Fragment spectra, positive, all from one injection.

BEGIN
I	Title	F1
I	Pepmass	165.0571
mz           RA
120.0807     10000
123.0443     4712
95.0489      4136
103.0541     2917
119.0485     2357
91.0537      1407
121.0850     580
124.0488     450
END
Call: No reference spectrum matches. No formula scored well. Mass differences fit C2H2O to 123.0443. RT = 2.7 min

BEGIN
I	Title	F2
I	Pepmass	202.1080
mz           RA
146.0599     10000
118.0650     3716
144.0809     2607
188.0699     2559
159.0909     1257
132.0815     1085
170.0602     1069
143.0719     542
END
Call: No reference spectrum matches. Candidate ion formulas, none certain: C9H16NO4+ (score 0.28, explains 50%). Small ions: 159.0909 C10H11N2+. RT = 4.9 min

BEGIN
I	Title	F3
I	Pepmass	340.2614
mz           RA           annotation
322.2487     10000        C18H32N3O2+ (H2O lost)
340.2591     7690         C18H34N3O3+ precursor
209.1645     4043         C12H21N2O+
227.1754     3240         C12H23N2O2+
323.2536     2385
114.0914     1857         C6H12NO+
226.1915     1024         C12H24N3O+
96.0810      868          C6H10N+
210.1685     551
113.1070     453          C6H13N2+
228.1770     359
END
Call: [M+H]+ of C18H33N3O3, probably O=C1CCCCCNC(=O)CCCCCNC(=O)CCCCCN1. RT = 10.1 min.
Structure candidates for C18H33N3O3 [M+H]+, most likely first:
  75% O=C1CCCCCNC(=O)CCCCCNC(=O)CCCCCN1
  25% something else

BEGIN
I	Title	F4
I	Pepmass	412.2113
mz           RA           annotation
184.0732     10000
104.1068     6553         C5H14NO+
412.2085     1801         C17H35NO8P+ precursor
185.0768     682
229.1428     669          C12H21O4+
394.1992     537          C17H33NO7P+ (H2O lost)
105.1104     324
END
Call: Likely formula C17H34NO8P ([M+H]+, ion C17H35NO8P+). RT = 11.1 min

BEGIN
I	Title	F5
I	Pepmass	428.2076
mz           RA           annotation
184.0734     10000
104.1068     5728         C5H14NO+
428.2056     1975         C17H35NO9P+ precursor
410.1920     491          C17H33NO8P+ (H2O lost)
185.0761     458
105.1103     323
245.1374     276
END
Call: Probably LPC 9:1;O2, C17H34NO9P, as [M+H]+. RT = 11.2 min

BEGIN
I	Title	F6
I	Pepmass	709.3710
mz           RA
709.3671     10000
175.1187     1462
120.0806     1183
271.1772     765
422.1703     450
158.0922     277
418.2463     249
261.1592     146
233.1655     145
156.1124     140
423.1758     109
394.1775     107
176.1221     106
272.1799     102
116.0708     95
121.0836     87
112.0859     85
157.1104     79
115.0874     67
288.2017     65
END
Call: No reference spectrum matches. No formula scored well. Small ions: 156.1124 C7H14N3O+, 120.0806 C8H10N+, 116.0708 C5H10NO2+. RT = 11.2 min

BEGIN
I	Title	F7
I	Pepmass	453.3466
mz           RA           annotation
453.3435     10000        C24H45N4O4+ precursor
435.3337     8740         C24H43N4O3+ (H2O lost)
322.2482     2576         C18H32N3O2+
436.3369     2319
209.1653     1252         C12H21N2O+
228.1591     1099         C12H22NO3+
340.2578     666          C18H34N3O3+
114.0923     641          C6H12NO+
227.1751     629          C12H23N2O2+
END
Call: [M+H]+ of C24H44N4O4; best candidate, uncertain: O=C1CCCCCNC(=O)CCCCCNC(=O)CCCCCNC(=O)CCCCCN1. Likely class: Lactams. RT = 12.2 min.
Structure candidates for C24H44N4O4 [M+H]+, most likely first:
  65% O=C1CCCCCNC(=O)CCCCCNC(=O)CCCCCNC(=O)CCCCCN1
  35% something else

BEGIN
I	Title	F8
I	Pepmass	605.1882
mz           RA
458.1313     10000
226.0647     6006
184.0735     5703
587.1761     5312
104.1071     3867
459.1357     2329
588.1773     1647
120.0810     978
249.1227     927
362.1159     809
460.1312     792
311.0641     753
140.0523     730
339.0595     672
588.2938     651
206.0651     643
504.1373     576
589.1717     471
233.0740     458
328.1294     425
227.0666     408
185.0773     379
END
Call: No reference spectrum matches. No formula scored well. Mass differences fit H2O to 587.1761. Small ions: 120.0810 C8H10N+, 104.1071 C5H14NO+. RT = 13.5 min

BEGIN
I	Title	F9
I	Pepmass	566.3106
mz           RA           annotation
184.0735     10000
104.1070     4746         C5H14NO+
548.3010     1318         C26H47NO9P+ (H2O lost)
566.3112     941          C26H49NO10P+ precursor
185.0766     731
369.1937     638
END
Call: Tentative composition C26H49NO10P+. RT = 14.6 min

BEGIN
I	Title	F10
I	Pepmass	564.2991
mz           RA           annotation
184.0736     10000
104.1070     5083         C5H14NO+
564.2971     1260         C26H47NO10P+ precursor
100.1128     941          C6H14N+
548.3026     668
146.1180     474          C7H16NO2+
546.2796     423          C26H45NO9P+ (H2O lost)
185.0777     372
384.2867     339
168.1383     287
128.1429     251
105.1105     247
309.1804     241
124.9997     219
END
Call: Likely formula C26H46NO10P ([M+H]+, ion C26H47NO10P+). RT = 15.6 min

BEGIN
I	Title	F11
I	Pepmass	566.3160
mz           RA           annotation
184.0740     10000
104.1071     5420         C5H14NO+
566.3098     1204         C26H49NO10P+ precursor
548.2979     564          C26H47NO9P+ (H2O lost)
185.0762     491
105.1099     344
258.1104     326
530.2854     276
564.2986     272
549.2979     271
125.0002     227
550.3134     217
END
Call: Tentative composition C26H49NO10P+. RT = 16.0 min

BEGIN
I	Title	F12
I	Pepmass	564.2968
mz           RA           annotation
184.0735     10000
104.1072     5415         C5H14NO+
564.2949     1670         C26H47NO10P+ precursor
185.0768     509
546.2799     346
105.1100     206
124.9996     202
258.1117     185
477.2436     167
548.3012     165
547.2922     150
END
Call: Likely formula C26H46NO10P ([M+H]+, ion C26H47NO10P+). RT = 16.1 min

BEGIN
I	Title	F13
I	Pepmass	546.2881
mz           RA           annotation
184.0735     10000
104.1069     5044         C5H14NO+
546.2818     1396         C26H45NO9P+ precursor
236.1499     574          C10H22NO5+
528.2719     490          C26H43NO8P+ (H2O lost)
105.1111     356
124.9999     337
258.1105     337
185.0761     334
END
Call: A weak lead: LPC 18:5;O2, C26H44NO9P, [M+H]+. RT = 16.5 min

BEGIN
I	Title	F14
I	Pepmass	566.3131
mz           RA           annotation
184.0735     10000
104.1070     5835         C5H14NO+
566.3101     1511         C26H49NO10P+ precursor
548.3006     585          C26H47NO9P+ (H2O lost)
185.0784     483
105.1107     318
258.1104     295
550.3157     276
452.2451     232
END
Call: Tentative composition C26H49NO10P+. RT = 16.5 min

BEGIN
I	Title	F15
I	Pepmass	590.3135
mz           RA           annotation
184.0738     10000
104.1071     6118         C5H14NO+
572.2965     1278         C28H47NO9P+ (H2O lost)
590.3108     1129         C28H49NO10P+ precursor
574.3148     531
185.0762     475
554.2889     427          C28H45NO8P+ (2 H2O lost)
258.1127     407          C15H16NO3+
105.1104     407
573.3040     385
END
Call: Tentative composition C28H49NO10P+. RT = 16.6 min.
Structure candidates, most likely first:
  7% 2-(prostaglandin G2)-glycero-3-phosphocholine, CCCCCC(C=CC1C2CC(OO2)C1CC=CCCCC(=O)OC(CO)COP(=O)([O-])OCC[N+](C)(C)C)OO as [M+H-H2O]+
  4% CCC=CCC(O)C=CC1C2CC(OO2)C1CC=CCCCC(=O)OC(CO)COP(=O)([O-])OCC[N+](C)(C)C as [M+H]+ (in silico)
  89% something else

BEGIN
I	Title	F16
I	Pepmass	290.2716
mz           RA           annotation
290.2695     10000        C16H36NO3+ precursor
242.2483     5664         C15H32NO+ (CH4O2 lost)
122.0812     1146         C4H12NO3+
243.2514     923
118.0870     385          C5H12NO2+
272.2596     317          C16H34NO2+ (H2O lost)
273.1850     293
105.0702     269          C8H9+
145.1014     257
119.0859     246          C9H11+
288.2919     189
END
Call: Likely formula C16H35NO3 ([M+H]+, ion C16H36NO3+). RT = 17.1 min.
Structure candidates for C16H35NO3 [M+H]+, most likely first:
  46% N,N-bis(2-hydroxyethyl)dodecan-1-amine oxide, CCCCCCCCCCCC[N+]([O-])(CCO)CCO
  54% something else

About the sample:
Source given for the study: freshwater phytoplankton environmental sample
MS platform: impact
Setting: eutrophic fishpond
Material: plankton net biomass from pond surface water
Extract: 75% methanol in water
Method: C18 reversed-phase, ESI positive, Bruker Impact HD QTOF
Dataset: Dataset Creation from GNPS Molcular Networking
